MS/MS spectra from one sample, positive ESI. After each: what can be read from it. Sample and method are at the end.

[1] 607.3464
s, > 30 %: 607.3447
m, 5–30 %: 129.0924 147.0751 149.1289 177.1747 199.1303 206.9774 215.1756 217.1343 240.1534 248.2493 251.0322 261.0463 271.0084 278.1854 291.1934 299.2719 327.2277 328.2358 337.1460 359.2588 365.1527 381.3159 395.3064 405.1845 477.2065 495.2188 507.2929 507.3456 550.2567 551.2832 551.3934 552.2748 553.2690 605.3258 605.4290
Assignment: Precursor loses C4H8 to 551.2832. Small ions: 147.0751 C5H11N2O3+. Formula: undetermined. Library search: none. RT = 9.2 min

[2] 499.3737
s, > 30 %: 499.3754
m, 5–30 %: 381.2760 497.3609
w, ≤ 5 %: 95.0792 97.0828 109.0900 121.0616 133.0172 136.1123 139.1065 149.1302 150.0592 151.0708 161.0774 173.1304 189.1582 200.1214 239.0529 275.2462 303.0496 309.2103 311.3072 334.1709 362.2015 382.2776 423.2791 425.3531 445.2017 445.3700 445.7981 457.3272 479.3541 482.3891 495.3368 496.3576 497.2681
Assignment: Best ion formula, uncertain: C30H52NaO4+. RT = 9.2 min

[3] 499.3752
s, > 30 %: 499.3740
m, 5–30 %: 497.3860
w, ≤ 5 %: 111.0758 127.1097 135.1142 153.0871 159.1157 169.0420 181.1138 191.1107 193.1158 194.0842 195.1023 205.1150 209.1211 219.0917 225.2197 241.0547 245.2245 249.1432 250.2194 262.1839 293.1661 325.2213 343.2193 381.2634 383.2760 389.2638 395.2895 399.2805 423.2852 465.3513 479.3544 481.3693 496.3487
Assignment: Best ion formula, uncertain: C30H52NaO4+. A better scan would help confirm this. RT = 9.2 min

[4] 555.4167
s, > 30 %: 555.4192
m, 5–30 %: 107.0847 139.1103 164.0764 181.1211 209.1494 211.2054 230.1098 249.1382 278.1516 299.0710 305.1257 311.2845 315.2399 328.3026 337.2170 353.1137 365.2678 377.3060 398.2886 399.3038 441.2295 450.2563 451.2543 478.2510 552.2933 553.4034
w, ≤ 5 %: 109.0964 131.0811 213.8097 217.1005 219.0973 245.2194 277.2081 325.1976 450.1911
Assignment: Small ions: 131.0811 C5H11N2O2+, 107.0847 C8H11+. Formula: undetermined. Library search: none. RT = 9.2 min

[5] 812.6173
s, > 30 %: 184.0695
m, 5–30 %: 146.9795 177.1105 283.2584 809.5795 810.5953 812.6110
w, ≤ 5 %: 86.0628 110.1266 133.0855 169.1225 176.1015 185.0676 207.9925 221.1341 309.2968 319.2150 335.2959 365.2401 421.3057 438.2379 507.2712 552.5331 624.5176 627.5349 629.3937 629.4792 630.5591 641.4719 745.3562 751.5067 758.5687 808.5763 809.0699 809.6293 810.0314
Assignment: Best ion formula, uncertain: C46H87NO8P+. A better scan would help confirm this. RT = 9.3 min

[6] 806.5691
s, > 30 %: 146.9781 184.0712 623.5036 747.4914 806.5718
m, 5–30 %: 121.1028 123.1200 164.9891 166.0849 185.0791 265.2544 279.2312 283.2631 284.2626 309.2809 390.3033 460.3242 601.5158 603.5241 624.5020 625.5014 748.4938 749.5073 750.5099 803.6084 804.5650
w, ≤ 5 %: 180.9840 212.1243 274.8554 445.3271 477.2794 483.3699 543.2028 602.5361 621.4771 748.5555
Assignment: Best ion formula, uncertain: C46H81NO8P+. RT = 9.4 min

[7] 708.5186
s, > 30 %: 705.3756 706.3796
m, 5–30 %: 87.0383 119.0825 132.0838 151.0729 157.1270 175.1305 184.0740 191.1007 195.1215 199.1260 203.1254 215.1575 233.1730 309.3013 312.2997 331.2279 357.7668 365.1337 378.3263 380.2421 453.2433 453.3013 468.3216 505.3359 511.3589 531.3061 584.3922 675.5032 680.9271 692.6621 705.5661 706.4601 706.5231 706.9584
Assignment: Best ion formula, uncertain: C37H75NO9P+. A better scan would help confirm this. Much of the strong signal is not assigned to this ion. RT = 9.4 min

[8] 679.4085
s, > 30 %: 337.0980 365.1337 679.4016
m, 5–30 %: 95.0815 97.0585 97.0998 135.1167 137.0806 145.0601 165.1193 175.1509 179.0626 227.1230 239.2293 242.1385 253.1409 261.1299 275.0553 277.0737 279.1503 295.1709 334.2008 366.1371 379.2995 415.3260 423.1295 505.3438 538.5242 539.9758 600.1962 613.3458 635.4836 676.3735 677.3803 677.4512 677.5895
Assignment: Small ions: 145.0601 C5H9N2O3+, 135.1167 C10H15+. Formula: undetermined. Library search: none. RT = 9.4 min

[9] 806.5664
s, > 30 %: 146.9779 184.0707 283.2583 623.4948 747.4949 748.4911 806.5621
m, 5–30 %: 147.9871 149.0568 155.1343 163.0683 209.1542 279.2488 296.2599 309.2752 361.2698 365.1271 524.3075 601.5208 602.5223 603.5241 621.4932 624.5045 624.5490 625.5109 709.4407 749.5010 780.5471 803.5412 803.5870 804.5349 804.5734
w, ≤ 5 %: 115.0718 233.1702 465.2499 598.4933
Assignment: Best ion formula, uncertain: C46H81NO8P+. RT = 9.5 min

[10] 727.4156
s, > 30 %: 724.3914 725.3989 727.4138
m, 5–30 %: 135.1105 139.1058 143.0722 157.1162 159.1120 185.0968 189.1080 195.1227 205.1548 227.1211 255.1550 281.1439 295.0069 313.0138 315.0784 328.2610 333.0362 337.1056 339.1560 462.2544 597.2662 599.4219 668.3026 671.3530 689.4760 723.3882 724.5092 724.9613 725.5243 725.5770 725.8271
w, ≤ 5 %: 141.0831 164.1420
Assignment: Precursor loses C4H8 to 671.3530. Small ions: 164.1420 C11H18N+. Formula: undetermined. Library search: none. RT = 9.6 min

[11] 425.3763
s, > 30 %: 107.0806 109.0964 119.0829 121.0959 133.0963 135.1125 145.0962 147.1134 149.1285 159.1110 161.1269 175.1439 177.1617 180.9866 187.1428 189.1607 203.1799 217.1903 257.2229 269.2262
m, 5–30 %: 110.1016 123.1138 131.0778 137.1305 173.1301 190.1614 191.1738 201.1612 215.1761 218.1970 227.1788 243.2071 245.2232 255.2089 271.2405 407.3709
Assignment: Composition C30H49O+; not identified further. Much of the strong signal is not assigned to this ion. RT = 9.6 min

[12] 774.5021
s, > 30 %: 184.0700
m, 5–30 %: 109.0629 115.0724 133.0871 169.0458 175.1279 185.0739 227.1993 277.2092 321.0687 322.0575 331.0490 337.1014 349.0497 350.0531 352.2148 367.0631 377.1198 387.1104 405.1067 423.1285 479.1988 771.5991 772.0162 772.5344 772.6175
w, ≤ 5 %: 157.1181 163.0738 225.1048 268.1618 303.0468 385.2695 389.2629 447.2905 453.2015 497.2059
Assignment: Best ion formula, uncertain: C44H73NO8P+. RT = 9.7 min

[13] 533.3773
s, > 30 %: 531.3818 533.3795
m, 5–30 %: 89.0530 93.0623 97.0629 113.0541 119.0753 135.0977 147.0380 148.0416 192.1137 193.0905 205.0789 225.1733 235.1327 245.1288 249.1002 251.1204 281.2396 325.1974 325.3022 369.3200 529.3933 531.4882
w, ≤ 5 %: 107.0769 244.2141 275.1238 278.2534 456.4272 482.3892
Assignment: Best ion formula, uncertain: C30H54NaO6+. A better scan would help confirm this. RT = 9.9 min

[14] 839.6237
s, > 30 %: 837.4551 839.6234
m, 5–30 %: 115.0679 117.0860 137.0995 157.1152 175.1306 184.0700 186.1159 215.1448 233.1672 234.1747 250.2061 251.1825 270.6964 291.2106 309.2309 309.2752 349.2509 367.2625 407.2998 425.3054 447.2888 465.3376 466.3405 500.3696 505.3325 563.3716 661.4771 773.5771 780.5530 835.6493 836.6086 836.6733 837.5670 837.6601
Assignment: Best ion formula, uncertain: C47H88N2O8P+. RT = 10.0 min

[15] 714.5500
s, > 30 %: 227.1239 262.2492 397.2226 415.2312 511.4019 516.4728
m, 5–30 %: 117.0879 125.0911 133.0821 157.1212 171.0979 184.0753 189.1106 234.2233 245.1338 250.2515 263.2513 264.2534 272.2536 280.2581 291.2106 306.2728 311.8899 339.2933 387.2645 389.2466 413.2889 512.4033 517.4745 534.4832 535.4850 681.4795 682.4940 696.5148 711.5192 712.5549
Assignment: Composition C40H76NO9+; not identified further. A better scan would help confirm this. Much of the strong signal is not assigned to this ion. RT = 10.0 min

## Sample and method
Sample origin: Homo sapiens
Mass spectrometer: maXis
Study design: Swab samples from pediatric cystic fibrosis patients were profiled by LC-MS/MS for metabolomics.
Clinical group: pediatric cystic fibrosis
Method: maXis LC-MS/MS
Study: Pediatric CF samples
Accession: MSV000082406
